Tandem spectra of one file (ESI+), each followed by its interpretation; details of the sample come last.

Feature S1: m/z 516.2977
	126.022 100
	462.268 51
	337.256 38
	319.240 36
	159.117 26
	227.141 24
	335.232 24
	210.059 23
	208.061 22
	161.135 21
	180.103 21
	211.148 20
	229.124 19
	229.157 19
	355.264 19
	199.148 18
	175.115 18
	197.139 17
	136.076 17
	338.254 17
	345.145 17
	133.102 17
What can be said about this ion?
Likely formula C26H45NO7S ([M+H]+, ion C26H46NO7S+). Class: Steroids and steroid derivatives. Elutes at 130 s.
Ranked candidates for C26H45NO7S [M+H]+: 0.26 taurohyocholic acid, CC(CCC(=O)NCCS(=O)(=O)O)C1CCC2C3C(O)C(O)C4CC(O)CCC4(C)C3CCC12C | 0.11 CC(CCC(=O)NCCS(=O)(=O)O)C1CCC2C3(O)CCC4CC(O)CCC4(C)C3CC(O)C12C | 0.04 CC(CCC(=O)NCCS(=O)(=O)O)C1CCC2(O)C3C(O)CC4CC(O)CCC4(C)C3CCC12C | 0.59 not listed
Peak assignments: m/z 462.268 C26H40NO4S+ | m/z 355.264 C24H35O2+ | m/z 338.254 C16H36NO6+ | m/z 229.124 C15H17O2+ | m/z 211.148 C16H19+ | m/z 210.059 C10H12NO2S+ | m/z 208.061 C10H10NO4+ | m/z 199.148 C15H19+ | m/z 180.103 C10H14NO2+ | m/z 175.115 C9H19OS+ | m/z 161.135 C9H21S+ | m/z 159.117 C12H15+ | m/z 136.076 C8H10NO+ | m/z 133.102 C10H13+ | m/z 126.022 C2H8NO3S+

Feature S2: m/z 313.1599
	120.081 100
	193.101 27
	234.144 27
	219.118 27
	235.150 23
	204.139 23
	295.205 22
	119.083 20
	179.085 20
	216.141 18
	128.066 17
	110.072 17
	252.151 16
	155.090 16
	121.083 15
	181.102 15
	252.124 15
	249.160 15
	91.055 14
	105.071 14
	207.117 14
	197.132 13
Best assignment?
Small ions: 120.081 C8H10N+, 105.071 C8H9+, 91.055 C7H7+. Elutes at 122 s.

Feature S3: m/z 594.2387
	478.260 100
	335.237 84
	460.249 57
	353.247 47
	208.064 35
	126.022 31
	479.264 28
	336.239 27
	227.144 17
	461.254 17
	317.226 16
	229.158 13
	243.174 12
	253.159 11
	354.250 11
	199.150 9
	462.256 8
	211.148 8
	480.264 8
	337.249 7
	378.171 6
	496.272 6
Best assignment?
Likely formula C26H43NO10S2 ([M+H]+, ion C26H44NO10S2+). Elutes at 123 s.
Ranked candidates for C26H43NO10S2 [M+H]+: 0.04 CC(CCC(=O)NCCS(=O)(=O)O)C1CCC2C3C(=O)CC4CC(OS(=O)(=O)O)CCC4(C)C3CC(O)C12C (in silico) | 0.03 CC(CCC(=O)NCCS(=O)(=O)O)C1CCC2C3C(OS(=O)(=O)O)CC4CC(=O)CCC4(C)C3CC(O)C12C (in silico) | 0.03 CC(CCC(=O)NCCS(=O)(=O)O)C1CCC2C3C(O)CC4CC(=O)CCC4(C)C3CC(OS(=O)(=O)O)C12C (in silico) | 0.90 not listed
Peak assignments: m/z 496.272 C26H42NO6S+ | m/z 460.249 C23H40O7S+• | m/z 353.247 C24H33O2+ | m/z 335.237 C24H31O+ | m/z 317.226 C24H29+ | m/z 253.159 C18H21O+ | m/z 243.174 C17H23O+ | m/z 229.158 C16H21O+ | m/z 227.144 C16H19O+ | m/z 211.148 C16H19+ | m/z 208.064 C7H14NO4S+ | m/z 126.022 C2H8NO3S+

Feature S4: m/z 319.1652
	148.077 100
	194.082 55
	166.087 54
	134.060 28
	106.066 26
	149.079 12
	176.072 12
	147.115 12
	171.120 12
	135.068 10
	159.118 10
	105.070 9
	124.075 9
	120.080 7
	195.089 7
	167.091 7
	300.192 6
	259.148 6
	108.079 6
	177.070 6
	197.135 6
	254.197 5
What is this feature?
Likely formula C17H22N2O4 ([M+H]+, ion C17H23N2O4+). Elutes at 129 s.
Peak assignments: m/z 194.082 C10H12NO3+ | m/z 177.070 C14H9+ | m/z 176.072 C10H10NO2+ | m/z 166.087 C9H12NO2+ | m/z 159.118 C12H15+ | m/z 135.068 C8H9NO+• | m/z 134.060 C8H8NO+ | m/z 120.080 C8H10N+ | m/z 106.066 C7H8N+ | m/z 105.070 C8H9+

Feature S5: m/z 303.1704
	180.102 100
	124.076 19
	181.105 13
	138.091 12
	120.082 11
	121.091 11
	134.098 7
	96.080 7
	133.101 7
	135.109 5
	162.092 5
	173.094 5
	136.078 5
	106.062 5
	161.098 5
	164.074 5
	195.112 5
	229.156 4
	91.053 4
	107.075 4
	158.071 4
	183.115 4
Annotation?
Best ion formula, uncertain: C17H23N2O3+. Elutes at 122 s.
Peak assignments: m/z 195.112 C10H15N2O2+ | m/z 180.102 C10H14NO2+ | m/z 162.092 C10H12NO+ | m/z 138.091 C8H12NO+ | m/z 133.101 C10H13+ | m/z 124.076 C7H10NO+ | m/z 120.082 C8H10N+

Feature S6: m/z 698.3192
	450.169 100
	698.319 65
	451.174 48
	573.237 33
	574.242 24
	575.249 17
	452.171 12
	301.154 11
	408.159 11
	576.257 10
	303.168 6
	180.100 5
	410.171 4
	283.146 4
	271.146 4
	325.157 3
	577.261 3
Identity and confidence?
Likely formula C35H47N5O8S ([M+H]+, ion C35H48N5O8S+). Elutes at 129 s.
Ranked candidates for C35H47N5O8S [M+H]+: 0.15 C=CC1=C(C)C(Cc2[nH]c(Cc3[nH]c(CC4NC(=O)C(CC)=C4C)c(C)c3CCC(=O)O)c(CCC(=O)NCCS(=O)(=O)O)c2C)NC1=O (in silico) | 0.85 not listed
Peak assignments: m/z 698.319 C35H48N5O8S+ precursor | m/z 574.242 C33H36NO8+ | m/z 573.237 C28H37N4O7S+ | m/z 283.146 C17H19N2O2+

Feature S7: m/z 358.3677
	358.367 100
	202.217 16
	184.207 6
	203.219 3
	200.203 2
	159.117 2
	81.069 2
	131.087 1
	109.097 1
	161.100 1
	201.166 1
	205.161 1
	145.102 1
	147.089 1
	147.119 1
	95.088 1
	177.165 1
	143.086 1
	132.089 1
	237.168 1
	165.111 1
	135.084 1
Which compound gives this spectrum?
Best ion formula, uncertain: C22H48NO2+. Elutes at 142 s.
Peak assignments: m/z 358.367 C22H48NO2+ precursor | m/z 202.217 C12H28NO+ | m/z 184.207 C12H26N+ | m/z 177.165 C13H21+

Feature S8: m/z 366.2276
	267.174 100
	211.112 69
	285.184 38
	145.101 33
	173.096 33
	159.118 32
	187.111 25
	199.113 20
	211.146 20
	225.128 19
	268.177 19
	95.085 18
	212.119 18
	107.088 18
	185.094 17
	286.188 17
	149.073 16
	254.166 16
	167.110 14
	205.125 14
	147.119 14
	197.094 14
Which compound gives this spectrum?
Likely formula C20H28O5 ([M+NH4]+, ion C20H32NO5+). Elutes at 135 s.

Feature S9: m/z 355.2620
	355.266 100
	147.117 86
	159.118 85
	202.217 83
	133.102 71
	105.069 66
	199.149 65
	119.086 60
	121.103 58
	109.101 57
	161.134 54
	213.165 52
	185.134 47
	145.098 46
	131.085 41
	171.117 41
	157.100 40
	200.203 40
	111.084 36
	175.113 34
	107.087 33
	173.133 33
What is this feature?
Best ion formula, uncertain: C24H35O2+. Possibly formed in the source. Elutes at 141 s.

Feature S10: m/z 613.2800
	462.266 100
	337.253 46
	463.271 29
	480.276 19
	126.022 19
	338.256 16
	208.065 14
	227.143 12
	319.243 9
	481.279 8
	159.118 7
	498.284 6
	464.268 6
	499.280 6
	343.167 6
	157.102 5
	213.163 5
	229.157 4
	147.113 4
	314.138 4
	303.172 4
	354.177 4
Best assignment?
[M+NH4]+ of C26H45NO10S2; a weak lead is 3-Sulfocholyltaurine, CC(CCC(=O)NCCS(=O)(=O)O)C1CCC2C3C(O)CC4CC(OS(=O)(=O)O)CCC4(C)C3CC(O)C12C or something close to it. Elutes at 131 s.
Ranked candidates for C26H45NO10S2 [M+NH4]+: 0.28 3-Sulfocholyltaurine, CC(CCC(=O)NCCS(=O)(=O)O)C1CCC2C3C(O)CC4CC(OS(=O)(=O)O)CCC4(C)C3CC(O)C12C | 0.14 CC(CCC(=O)NCCS(=O)(=O)O)C1CCC2C3C(OS(=O)(=O)O)CC4CC(O)CCC4(C)C3CC(O)C12C | 0.03 CC(CCC(=O)NCCS(=O)(=O)O)C1CCC2C3C(O)CC4CC(O)CCC4(C)C3CC(OS(=O)(=O)O)C12C (in silico) | 0.55 not listed
Peak assignments: m/z 314.138 C18H20NO4+ | m/z 303.172 C17H23N2O3+ | m/z 229.157 C11H21N2O3+ | m/z 227.143 C16H19O+ | m/z 208.065 C7H14NO4S+ | m/z 159.118 C12H15+ | m/z 157.102 C12H13+ | m/z 147.113 C6H15N2O2+ | m/z 126.022 C2H8NO3S+

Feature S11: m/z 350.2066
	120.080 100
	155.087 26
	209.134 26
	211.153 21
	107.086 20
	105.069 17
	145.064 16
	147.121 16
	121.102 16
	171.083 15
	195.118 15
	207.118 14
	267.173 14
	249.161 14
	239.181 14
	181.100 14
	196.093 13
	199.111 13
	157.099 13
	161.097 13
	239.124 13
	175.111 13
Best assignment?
Ion formula C18H28N3O4+; adduct and structure open. A better scan would help confirm this. Elutes at 122 s.

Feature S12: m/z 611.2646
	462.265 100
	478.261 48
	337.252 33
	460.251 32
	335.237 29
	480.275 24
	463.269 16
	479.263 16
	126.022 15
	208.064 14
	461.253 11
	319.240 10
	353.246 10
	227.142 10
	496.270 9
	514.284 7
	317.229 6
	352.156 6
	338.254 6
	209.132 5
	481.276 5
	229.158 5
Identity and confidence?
Likely formula C26H43NO10S2 ([M+NH4]+, ion C26H47N2O10S2+). A better scan would help confirm this. Elutes at 123 s.
Peak assignments: m/z 514.284 C26H44NO7S+ | m/z 460.251 C23H40O7S+• | m/z 229.158 C16H21O+ | m/z 126.022 C2H8NO3S+

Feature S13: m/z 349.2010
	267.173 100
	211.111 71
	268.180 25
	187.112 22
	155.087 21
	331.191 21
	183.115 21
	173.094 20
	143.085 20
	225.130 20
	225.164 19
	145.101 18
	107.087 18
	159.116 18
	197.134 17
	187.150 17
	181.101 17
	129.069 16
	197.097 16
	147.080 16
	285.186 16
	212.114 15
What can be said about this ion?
Likely formula C20H28O5 ([M+H]+, ion C20H29O5+). Elutes at 133 s.

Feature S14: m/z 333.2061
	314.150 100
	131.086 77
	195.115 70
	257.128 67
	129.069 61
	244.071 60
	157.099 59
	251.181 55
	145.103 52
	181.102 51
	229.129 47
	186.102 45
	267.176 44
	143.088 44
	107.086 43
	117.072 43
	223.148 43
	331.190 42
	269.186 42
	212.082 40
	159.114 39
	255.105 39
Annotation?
Likely formula C20H28O4 ([M+H]+, ion C20H29O4+). Elutes at 129 s.

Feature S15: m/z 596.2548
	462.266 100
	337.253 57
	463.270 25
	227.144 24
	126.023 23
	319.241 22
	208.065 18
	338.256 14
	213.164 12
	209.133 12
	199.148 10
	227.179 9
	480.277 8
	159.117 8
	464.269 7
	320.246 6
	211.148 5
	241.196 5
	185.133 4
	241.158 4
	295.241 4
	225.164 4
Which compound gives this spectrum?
[M+H]+ of C26H45NO10S2; a weak lead is 3-Sulfocholyltaurine, CC(CCC(=O)NCCS(=O)(=O)O)C1CCC2C3C(O)CC4CC(OS(=O)(=O)O)CCC4(C)C3CC(O)C12C or something close to it. Elutes at 127 s.
Ranked candidates for C26H45NO10S2 [M+H]+: 0.40 3-Sulfocholyltaurine, CC(CCC(=O)NCCS(=O)(=O)O)C1CCC2C3C(O)CC4CC(OS(=O)(=O)O)CCC4(C)C3CC(O)C12C | 0.13 CC(CCC(=O)NCCS(=O)(=O)O)C1CCC2C3C(OS(=O)(=O)O)CC4CC(O)CCC4(C)C3CC(O)C12C | 0.06 CC(CCC(=O)NCCS(=O)(=O)O)C1CCC2C3C(OS(=O)(=O)O)C(O)C4CC(O)CCC4(C)C3CCC12C | 0.41 not listed
Peak assignments: m/z 337.253 C24H33O+ | m/z 319.241 C24H31+ | m/z 241.196 C18H25+ | m/z 241.158 C17H21O+ | m/z 227.179 C17H23+ | m/z 227.144 C16H19O+ | m/z 213.164 C16H21+ | m/z 211.148 C16H19+ | m/z 209.133 C16H17+ | m/z 208.065 C7H14NO4S+ | m/z 199.148 C15H19+ | m/z 185.133 C14H17+ | m/z 159.117 C12H15+ | m/z 126.023 C2H8NO3S+

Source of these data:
Species: Mus musculus
Instrument: impact
Study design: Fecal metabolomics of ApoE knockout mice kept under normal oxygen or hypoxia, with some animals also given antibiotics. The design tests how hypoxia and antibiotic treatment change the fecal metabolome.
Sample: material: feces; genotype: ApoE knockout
Data set: ApoE-Knockout Mice Hypoxia Antibiotics
